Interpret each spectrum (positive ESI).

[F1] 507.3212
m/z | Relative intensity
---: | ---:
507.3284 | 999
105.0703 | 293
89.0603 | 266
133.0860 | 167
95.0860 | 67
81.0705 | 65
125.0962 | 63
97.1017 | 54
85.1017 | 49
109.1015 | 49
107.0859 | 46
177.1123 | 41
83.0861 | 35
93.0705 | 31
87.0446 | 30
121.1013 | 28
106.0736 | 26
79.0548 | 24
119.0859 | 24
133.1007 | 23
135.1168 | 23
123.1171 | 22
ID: Low-mass fragments fit 135.1168 C10H15+, 133.0860 C6H13O3+, 123.1171 C9H15+, 121.1013 C9H13+, 119.0859 C9H11+, 109.1015 C8H13+, 107.0859 C8H11+, 105.0703 C8H9+, 97.1017 C7H13+, 95.0860 C7H11+, 93.0705 C7H9+, 89.0603 C4H9O2+, 87.0446 C4H7O2+, 85.1017 C6H13+, 83.0861 C6H11+, 81.0705 C6H9+, 79.0548 C6H7+. Often a marker: 133.0860 (polyethylene glycol unit), 89.0603 (polyethylene glycol unit); isomers are possible. Formula: undetermined. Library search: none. Elutes at 329 s.

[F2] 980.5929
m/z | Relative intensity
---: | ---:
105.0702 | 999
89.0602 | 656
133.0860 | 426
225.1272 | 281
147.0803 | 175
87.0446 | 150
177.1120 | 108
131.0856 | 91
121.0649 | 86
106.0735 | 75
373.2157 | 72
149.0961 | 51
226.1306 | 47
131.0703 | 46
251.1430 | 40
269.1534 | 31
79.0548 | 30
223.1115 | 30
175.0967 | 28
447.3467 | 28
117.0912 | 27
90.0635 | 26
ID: Ion formula probably C47H91KNO17+. This ion alone may not settle the call. Confidence 0.51. Elutes at 317 s.
Peak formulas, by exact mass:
  m/z 87.0446 C4H7O2+
  m/z 89.0602 C4H9O2+
  m/z 105.0702 C8H9+
  m/z 121.0649 C8H9O+
  m/z 131.0703 C6H11O3+
  m/z 131.0856 C10H11+
  m/z 133.0860 C6H13O3+
  m/z 147.0803 C10H11O+
  m/z 149.0961 C10H13O+
  m/z 177.1120 C8H17O4+
  m/z 225.1272 C16H17O+
  m/z 251.1430 C18H19O+

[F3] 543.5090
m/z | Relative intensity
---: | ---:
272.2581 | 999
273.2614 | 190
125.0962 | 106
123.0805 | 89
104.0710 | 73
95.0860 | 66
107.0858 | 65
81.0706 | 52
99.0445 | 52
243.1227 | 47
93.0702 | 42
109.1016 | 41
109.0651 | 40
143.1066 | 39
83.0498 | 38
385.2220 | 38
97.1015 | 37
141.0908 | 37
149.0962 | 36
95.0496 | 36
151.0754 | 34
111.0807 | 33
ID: The ion at 272.2581 would be the monomer if this is a proton-bound dimer. Formula candidates: C32H67N2O4+ (85% of fragment height). Assuming C32H67N2O4+: assigned ions: 272.2581 C16H34NO2+, 109.1016 C8H13+, 107.0858 C8H11+, 104.0710 C4H10NO2+, 99.0445 C5H7O2+, 95.0860 C7H11+, 93.0702 C7H9+, 81.0706 C6H9+. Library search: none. Elutes at 274 s.

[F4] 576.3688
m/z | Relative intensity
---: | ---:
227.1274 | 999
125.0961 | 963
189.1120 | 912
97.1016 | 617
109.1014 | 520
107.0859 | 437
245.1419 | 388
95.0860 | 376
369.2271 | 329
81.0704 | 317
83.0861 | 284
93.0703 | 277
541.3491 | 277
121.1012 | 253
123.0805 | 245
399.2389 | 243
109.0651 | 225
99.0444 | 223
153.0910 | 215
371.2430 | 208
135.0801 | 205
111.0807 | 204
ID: Low-mass fragments fit 135.0801 C9H11O+, 121.1012 C9H13+, 111.0807 C7H11O+, 109.1014 C8H13+, 109.0651 C7H9O+, 107.0859 C8H11+, 99.0444 C5H7O2+, 97.1016 C7H13+, 95.0860 C7H11+, 93.0703 C7H9+, 83.0861 C6H11+, 81.0704 C6H9+. Formula: undetermined. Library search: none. Elutes at 305 s.

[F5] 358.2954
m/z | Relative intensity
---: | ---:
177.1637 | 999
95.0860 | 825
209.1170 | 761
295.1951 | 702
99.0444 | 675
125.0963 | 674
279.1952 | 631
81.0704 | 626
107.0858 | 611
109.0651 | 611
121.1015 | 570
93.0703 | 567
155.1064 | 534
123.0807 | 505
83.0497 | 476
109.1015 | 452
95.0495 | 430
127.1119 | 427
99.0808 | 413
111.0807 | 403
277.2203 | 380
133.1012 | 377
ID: Likely formula C20H36O4 ([M+NH4]+, ion C20H40NO4+). A better scan would help confirm this. Confidence 0.72. Elutes at 262 s.
Peak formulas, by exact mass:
  m/z 81.0704 C6H9+
  m/z 83.0497 C5H7O+
  m/z 93.0703 C7H9+
  m/z 95.0495 C6H7O+
  m/z 95.0860 C7H11+
  m/z 99.0444 C5H7O2+
  m/z 99.0808 C6H11O+
  m/z 107.0858 C8H11+
  m/z 109.0651 C7H9O+
  m/z 109.1015 C8H13+
  m/z 111.0807 C7H11O+
  m/z 121.1015 C9H13+
  m/z 127.1119 C8H15O+
  m/z 133.1012 C10H13+
  m/z 155.1064 C9H15O2+
  m/z 177.1637 C13H21+

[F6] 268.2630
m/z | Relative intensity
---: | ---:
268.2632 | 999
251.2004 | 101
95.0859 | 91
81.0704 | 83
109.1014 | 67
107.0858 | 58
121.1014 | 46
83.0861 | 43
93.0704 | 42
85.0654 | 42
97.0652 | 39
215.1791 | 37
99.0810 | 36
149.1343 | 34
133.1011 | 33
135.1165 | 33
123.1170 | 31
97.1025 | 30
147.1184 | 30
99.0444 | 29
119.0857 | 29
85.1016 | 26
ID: Low-mass fragments fit 123.1170 C9H15+, 109.1014 C8H13+, 99.0810 C6H11O+, 97.0652 C6H9O+, 95.0859 C7H11+, 85.1016 C6H13+, 85.0654 C5H9O+, 83.0861 C6H11+, 81.0704 C6H9+. Formula: undetermined. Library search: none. Elutes at 301 s.

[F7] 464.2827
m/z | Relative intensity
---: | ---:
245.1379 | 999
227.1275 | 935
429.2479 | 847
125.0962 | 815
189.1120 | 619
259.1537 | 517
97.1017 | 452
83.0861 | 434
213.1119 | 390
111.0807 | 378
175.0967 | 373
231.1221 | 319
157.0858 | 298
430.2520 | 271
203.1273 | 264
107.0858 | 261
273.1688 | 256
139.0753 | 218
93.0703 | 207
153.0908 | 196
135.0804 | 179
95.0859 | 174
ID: Ion formula probably C22H42NO9+. Elutes at 277 s.
Peak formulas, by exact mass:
  m/z 83.0861 C6H11+
  m/z 93.0703 C7H9+
  m/z 95.0859 C7H11+
  m/z 97.1017 C7H13+
  m/z 107.0858 C8H11+
  m/z 111.0807 C7H11O+
  m/z 135.0804 C9H11O+
  m/z 139.0753 C8H11O2+
  m/z 153.0908 C9H13O2+
  m/z 157.0858 C8H13O3+
  m/z 175.0967 C8H15O4+
  m/z 189.1120 C9H17O4+
  m/z 203.1273 C10H19O4+
  m/z 213.1119 C11H17O4+
  m/z 227.1275 C12H19O4+
  m/z 231.1221 C11H19O5+
  m/z 245.1379 C12H21O5+
  m/z 259.1537 C13H23O5+
  m/z 429.2479 C22H37O8+ (H2O + NH3 lost)

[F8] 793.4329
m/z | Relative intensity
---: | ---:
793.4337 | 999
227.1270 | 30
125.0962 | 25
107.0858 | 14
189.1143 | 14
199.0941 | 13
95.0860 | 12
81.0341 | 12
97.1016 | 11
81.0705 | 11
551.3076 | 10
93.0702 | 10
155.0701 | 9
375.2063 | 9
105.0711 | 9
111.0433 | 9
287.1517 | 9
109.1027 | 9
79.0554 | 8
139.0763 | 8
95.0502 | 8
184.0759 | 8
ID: Ion formula probably C40H66NaO14+. This ion alone may not settle the call. Elutes at 294 s.

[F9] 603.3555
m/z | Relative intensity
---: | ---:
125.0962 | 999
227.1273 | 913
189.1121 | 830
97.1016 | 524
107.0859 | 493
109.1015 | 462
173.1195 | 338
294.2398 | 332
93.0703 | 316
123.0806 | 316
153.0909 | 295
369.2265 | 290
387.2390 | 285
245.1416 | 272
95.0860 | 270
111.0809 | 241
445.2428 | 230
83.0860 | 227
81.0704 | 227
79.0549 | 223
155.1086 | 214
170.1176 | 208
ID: Low-mass fragments fit 170.1176 C9H16NO2+, 111.0809 C7H11O+, 109.1015 C8H13+, 107.0859 C8H11+, 97.1016 C7H13+, 95.0860 C7H11+, 93.0703 C7H9+, 83.0860 C6H11+, 81.0704 C6H9+, 79.0549 C6H7+. Formula: undetermined. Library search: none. Elutes at 275 s.

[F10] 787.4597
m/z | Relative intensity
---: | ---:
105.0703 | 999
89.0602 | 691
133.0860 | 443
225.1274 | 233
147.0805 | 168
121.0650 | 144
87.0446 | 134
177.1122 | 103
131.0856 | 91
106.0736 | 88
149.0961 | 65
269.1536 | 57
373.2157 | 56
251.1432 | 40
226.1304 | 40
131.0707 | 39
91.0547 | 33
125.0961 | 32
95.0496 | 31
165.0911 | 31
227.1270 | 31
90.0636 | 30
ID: Low-mass fragments fit 149.0961 C10H13O+, 133.0860 C6H13O3+, 131.0856 C10H11+, 121.0650 C8H9O+, 105.0703 C8H9+, 89.0602 C4H9O2+, 87.0446 C4H7O2+. Often a marker: 133.0860 (polyethylene glycol unit), 89.0602 (polyethylene glycol unit); isomers are possible. Formula: undetermined. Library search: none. Elutes at 319 s.

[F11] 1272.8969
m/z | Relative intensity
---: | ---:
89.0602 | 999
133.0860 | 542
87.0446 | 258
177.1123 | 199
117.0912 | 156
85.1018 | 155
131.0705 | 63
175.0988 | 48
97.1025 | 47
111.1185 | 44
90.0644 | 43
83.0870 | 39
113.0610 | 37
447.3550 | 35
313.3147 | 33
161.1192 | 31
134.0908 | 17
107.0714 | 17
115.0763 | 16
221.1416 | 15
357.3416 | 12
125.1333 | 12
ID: Tentatively CCCCCCCCCCCCCCCCOCCOCCOCCOCCOCCOCCOCCOCCOCCOCCOCCOCCOCCOCCOCCOCCOCCOCCOCCOCCOCCOCCOCCO or a related isomer (C62H126O24, [M+NH4]+). Confidence 0.51. Elutes at 354 s.
Possible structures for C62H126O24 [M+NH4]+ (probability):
  CCCCCCCCCCCCCCCCOCCOCCOCCOCCOCCOCCOCCOCCOCCOCCOCCOCCOCCOCCOCCOCCOCCOCCOCCOCCOCCOCCOCCO, p=0.34
  other, p=0.66
Peak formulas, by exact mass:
  m/z 85.1018 C6H13+
  m/z 87.0446 C4H7O2+
  m/z 89.0602 C4H9O2+
  m/z 117.0912 C6H13O2+
  m/z 131.0705 C6H11O3+
  m/z 133.0860 C6H13O3+
  m/z 177.1123 C8H17O4+

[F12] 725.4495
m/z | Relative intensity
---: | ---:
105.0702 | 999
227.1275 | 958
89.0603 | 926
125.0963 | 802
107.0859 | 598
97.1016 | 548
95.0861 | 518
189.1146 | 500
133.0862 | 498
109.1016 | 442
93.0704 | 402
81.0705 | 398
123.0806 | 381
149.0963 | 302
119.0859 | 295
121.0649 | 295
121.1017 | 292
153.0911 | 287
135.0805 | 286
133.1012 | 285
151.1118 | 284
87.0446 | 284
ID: Low-mass fragments fit 151.1118 C10H15O+, 149.0963 C10H13O+, 135.0805 C9H11O+, 133.1012 C10H13+, 133.0862 C6H13O3+, 121.1017 C9H13+, 121.0649 C8H9O+, 119.0859 C9H11+, 109.1016 C8H13+, 107.0859 C8H11+, 105.0702 C8H9+, 97.1016 C7H13+, 95.0861 C7H11+, 93.0704 C7H9+, 89.0603 C4H9O2+, 87.0446 C4H7O2+, 81.0705 C6H9+. Often a marker: 133.0862 (polyethylene glycol unit), 89.0603 (polyethylene glycol unit); isomers are possible. Formula: undetermined. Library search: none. Elutes at 311 s.

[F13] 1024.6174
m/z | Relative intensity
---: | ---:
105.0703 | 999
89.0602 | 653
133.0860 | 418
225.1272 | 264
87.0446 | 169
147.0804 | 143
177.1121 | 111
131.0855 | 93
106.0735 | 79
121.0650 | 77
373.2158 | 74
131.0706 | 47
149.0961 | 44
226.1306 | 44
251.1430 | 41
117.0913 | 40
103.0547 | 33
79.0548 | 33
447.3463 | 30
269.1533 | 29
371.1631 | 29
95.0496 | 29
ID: Ion formula probably C49H95KNO18+. This ion alone may not settle the call. Confidence 0.58. Elutes at 317 s.
Peak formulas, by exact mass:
  m/z 87.0446 C4H7O2+
  m/z 89.0602 C4H9O2+
  m/z 105.0703 C8H9+
  m/z 121.0650 C8H9O+
  m/z 131.0706 C6H11O3+
  m/z 131.0855 C10H11+
  m/z 133.0860 C6H13O3+
  m/z 147.0804 C10H11O+
  m/z 149.0961 C10H13O+
  m/z 177.1121 C8H17O4+
  m/z 225.1272 C16H17O+
  m/z 251.1430 C18H19O+
  m/z 373.2158 C26H29O2+

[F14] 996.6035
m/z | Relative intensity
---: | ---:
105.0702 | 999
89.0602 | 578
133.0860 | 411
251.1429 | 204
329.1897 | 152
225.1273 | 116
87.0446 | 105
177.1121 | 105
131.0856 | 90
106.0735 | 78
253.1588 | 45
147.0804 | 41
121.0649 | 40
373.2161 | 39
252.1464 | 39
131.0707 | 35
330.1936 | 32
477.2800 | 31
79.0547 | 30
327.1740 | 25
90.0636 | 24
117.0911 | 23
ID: Low-mass fragments fit 133.0860 C6H13O3+, 131.0856 C10H11+, 105.0702 C8H9+, 89.0602 C4H9O2+, 87.0446 C4H7O2+. Often a marker: 133.0860 (polyethylene glycol unit), 89.0602 (polyethylene glycol unit); isomers are possible. Formula: undetermined. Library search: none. Elutes at 331 s.

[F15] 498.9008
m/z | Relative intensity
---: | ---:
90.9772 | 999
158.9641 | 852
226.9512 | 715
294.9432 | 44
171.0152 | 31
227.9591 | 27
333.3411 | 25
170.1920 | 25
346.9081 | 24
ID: Reads as salt cluster ion (C7H3O10F6Na6+). Confidence 0.96. Elutes at 447 s.

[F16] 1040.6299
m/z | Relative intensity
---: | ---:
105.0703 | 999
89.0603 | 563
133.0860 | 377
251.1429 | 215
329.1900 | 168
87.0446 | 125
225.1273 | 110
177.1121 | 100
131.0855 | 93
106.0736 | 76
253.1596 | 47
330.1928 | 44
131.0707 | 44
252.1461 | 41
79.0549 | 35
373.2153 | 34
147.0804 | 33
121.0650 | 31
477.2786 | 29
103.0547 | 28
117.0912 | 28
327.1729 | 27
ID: Low-mass fragments fit 133.0860 C6H13O3+, 131.0855 C10H11+, 105.0703 C8H9+, 89.0603 C4H9O2+, 87.0446 C4H7O2+. Often a marker: 133.0860 (polyethylene glycol unit), 89.0603 (polyethylene glycol unit); isomers are possible. Formula: undetermined. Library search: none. Elutes at 330 s.

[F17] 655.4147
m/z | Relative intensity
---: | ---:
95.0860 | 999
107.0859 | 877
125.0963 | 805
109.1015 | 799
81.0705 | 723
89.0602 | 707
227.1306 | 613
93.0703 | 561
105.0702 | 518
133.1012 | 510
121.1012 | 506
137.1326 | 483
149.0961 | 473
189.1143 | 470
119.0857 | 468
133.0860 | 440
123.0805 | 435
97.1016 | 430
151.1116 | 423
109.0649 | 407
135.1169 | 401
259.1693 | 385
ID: Low-mass fragments fit 151.1116 C10H15O+, 149.0961 C10H13O+, 137.1326 C10H17+, 135.1169 C10H15+, 133.1012 C10H13+, 133.0860 C6H13O3+, 121.1012 C9H13+, 119.0857 C9H11+, 109.1015 C8H13+, 109.0649 C7H9O+, 107.0859 C8H11+, 105.0702 C8H9+, 97.1016 C7H13+, 95.0860 C7H11+, 93.0703 C7H9+, 89.0602 C4H9O2+, 81.0705 C6H9+. Often a marker: 133.0860 (polyethylene glycol unit), 89.0602 (polyethylene glycol unit); isomers are possible. Formula candidates: C34H59N2O10+ (100% of fragment height). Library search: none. Elutes at 307 s.

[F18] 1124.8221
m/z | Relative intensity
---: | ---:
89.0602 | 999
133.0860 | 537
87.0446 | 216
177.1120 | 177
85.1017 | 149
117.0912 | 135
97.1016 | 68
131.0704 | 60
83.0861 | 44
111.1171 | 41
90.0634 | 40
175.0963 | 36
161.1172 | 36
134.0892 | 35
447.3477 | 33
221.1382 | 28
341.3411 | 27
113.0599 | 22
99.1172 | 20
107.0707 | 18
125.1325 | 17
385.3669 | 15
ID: Tentatively CCCCCCCCCCCCCCCCCCOCCOCCOCCOCCOCCOCCOCCOCCOCCOCCOCCOCCOCCOCCOCCOCCOCCOCCOCCO or a related isomer (C56H114O20, [M+NH4]+). Confidence 0.51. Elutes at 372 s.
Possible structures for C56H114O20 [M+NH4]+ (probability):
  CCCCCCCCCCCCCCCCCCOCCOCCOCCOCCOCCOCCOCCOCCOCCOCCOCCOCCOCCOCCOCCOCCOCCOCCOCCO, p=0.41
  other, p=0.59
Peak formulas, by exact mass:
  m/z 83.0861 C6H11+
  m/z 85.1017 C6H13+
  m/z 87.0446 C4H7O2+
  m/z 89.0602 C4H9O2+
  m/z 97.1016 C7H13+
  m/z 111.1171 C8H15+
  m/z 117.0912 C6H13O2+
  m/z 131.0704 C6H11O3+
  m/z 133.0860 C6H13O3+
  m/z 177.1120 C8H17O4+

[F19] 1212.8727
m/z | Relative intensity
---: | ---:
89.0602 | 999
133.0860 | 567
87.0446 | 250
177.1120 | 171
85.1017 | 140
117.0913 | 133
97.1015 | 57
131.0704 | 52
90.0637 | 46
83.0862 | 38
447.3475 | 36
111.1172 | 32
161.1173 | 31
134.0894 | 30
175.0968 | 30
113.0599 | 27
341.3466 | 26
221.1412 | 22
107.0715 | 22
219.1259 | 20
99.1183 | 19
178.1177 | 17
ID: Likely formula C60H122O22 ([M+NH4]+, ion C60H126NO22+). Confidence 0.81. Elutes at 373 s.
Possible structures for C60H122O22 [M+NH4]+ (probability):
  CCCCCCCCCCCCCCCCCCOCCOCCOCCOCCOCCOCCOCCOCCOCCOCCOCCOCCOCCOCCOCCOCCOCCOCCOCCOCCOCCO, p=0.42
  other, p=0.58
Peak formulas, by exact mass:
  m/z 85.1017 C6H13+
  m/z 87.0446 C4H7O2+
  m/z 89.0602 C4H9O2+
  m/z 97.1015 C7H13+
  m/z 117.0913 C6H13O2+
  m/z 131.0704 C6H11O3+
  m/z 133.0860 C6H13O3+
  m/z 177.1120 C8H17O4+

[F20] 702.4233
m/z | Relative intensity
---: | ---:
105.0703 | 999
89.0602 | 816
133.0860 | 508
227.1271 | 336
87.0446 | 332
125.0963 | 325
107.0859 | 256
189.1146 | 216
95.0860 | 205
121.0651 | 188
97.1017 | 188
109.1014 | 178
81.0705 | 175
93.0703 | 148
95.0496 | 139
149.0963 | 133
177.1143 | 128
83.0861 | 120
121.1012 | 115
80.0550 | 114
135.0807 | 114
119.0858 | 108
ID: Low-mass fragments fit 149.0963 C10H13O+, 135.0807 C9H11O+, 133.0860 C6H13O3+, 121.1012 C9H13+, 121.0651 C8H9O+, 119.0858 C9H11+, 109.1014 C8H13+, 107.0859 C8H11+, 105.0703 C8H9+, 97.1017 C7H13+, 95.0860 C7H11+, 95.0496 C6H7O+, 93.0703 C7H9+, 89.0602 C4H9O2+, 87.0446 C4H7O2+, 83.0861 C6H11+, 81.0705 C6H9+. Often a marker: 133.0860 (polyethylene glycol unit), 89.0602 (polyethylene glycol unit); isomers are possible. Formula: undetermined. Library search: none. Elutes at 311 s.

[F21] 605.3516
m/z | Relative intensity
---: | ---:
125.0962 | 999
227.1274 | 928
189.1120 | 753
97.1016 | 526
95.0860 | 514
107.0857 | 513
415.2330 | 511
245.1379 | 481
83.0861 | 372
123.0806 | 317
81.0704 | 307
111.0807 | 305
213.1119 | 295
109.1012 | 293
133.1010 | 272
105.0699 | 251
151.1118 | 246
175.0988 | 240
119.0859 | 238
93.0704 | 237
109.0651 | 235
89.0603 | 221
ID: Likely formula C30H52O12 ([M+H]+, ion C30H53O12+). Confidence 0.80. Elutes at 270 s.
Peak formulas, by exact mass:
  m/z 81.0704 C6H9+
  m/z 83.0861 C6H11+
  m/z 89.0603 C4H9O2+
  m/z 93.0704 C7H9+
  m/z 95.0860 C7H11+
  m/z 97.1016 C7H13+
  m/z 105.0699 C8H9+
  m/z 107.0857 C8H11+
  m/z 109.0651 C7H9O+
  m/z 109.1012 C8H13+
  m/z 111.0807 C7H11O+
  m/z 119.0859 C9H11+
  m/z 133.1010 C10H13+
  m/z 151.1118 C10H15O+
  m/z 189.1120 C9H17O4+
  m/z 213.1119 C11H17O4+
  m/z 227.1274 C12H19O4+
  m/z 245.1379 C12H21O5+
  m/z 415.2330 C21H35O8+

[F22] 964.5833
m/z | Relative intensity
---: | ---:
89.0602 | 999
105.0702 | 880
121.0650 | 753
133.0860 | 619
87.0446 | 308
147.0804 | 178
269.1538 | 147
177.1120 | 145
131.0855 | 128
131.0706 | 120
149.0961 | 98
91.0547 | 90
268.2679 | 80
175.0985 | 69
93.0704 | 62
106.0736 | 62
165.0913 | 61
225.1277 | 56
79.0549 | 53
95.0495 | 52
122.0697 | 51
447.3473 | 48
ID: Ion formula probably C48H86NO18+. Confidence 0.68. Elutes at 294 s.
Peak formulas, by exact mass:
  m/z 79.0549 C6H7+
  m/z 87.0446 C4H7O2+
  m/z 89.0602 C4H9O2+
  m/z 91.0547 C7H7+
  m/z 93.0704 C7H9+
  m/z 95.0495 C6H7O+
  m/z 105.0702 C8H9+
  m/z 121.0650 C8H9O+
  m/z 131.0706 C6H11O3+
  m/z 131.0855 C10H11+
  m/z 133.0860 C6H13O3+
  m/z 147.0804 C10H11O+
  m/z 149.0961 C10H13O+
  m/z 165.0913 C10H13O2+
  m/z 177.1120 C8H17O4+
  m/z 225.1277 C16H17O+
  m/z 269.1538 C18H21O2+
  m/z 447.3473 C28H47O4+

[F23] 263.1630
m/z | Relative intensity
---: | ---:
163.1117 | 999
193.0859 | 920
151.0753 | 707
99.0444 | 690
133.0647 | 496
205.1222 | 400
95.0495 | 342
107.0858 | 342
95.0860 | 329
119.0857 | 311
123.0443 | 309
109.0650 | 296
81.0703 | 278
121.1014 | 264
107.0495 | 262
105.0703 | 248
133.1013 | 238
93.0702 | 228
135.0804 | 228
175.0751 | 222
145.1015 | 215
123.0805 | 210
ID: Low-mass fragments fit 163.1117 C11H15O+, 145.1015 C11H13+, 135.0804 C9H11O+, 133.1013 C10H13+, 123.0443 C7H7O2+, 121.1014 C9H13+, 119.0857 C9H11+, 109.0650 C7H9O+, 107.0858 C8H11+, 107.0495 C7H7O+, 105.0703 C8H9+, 99.0444 C5H7O2+, 95.0860 C7H11+, 95.0495 C6H7O+, 93.0702 C7H9+, 81.0703 C6H9+. Formula: undetermined. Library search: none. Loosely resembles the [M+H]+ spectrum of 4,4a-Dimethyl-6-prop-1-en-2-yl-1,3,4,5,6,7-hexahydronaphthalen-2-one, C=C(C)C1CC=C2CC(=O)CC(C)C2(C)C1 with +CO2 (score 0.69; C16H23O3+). Elutes at 257 s.

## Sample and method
Listed for the study as a whole: Homo sapiens, environmental samples
Mass spectrometer: Orbitrap (Q-Exactive)
Preparation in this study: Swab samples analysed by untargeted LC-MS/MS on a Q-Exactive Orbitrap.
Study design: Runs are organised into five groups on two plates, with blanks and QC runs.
Sample metadata: material: swab
Accession: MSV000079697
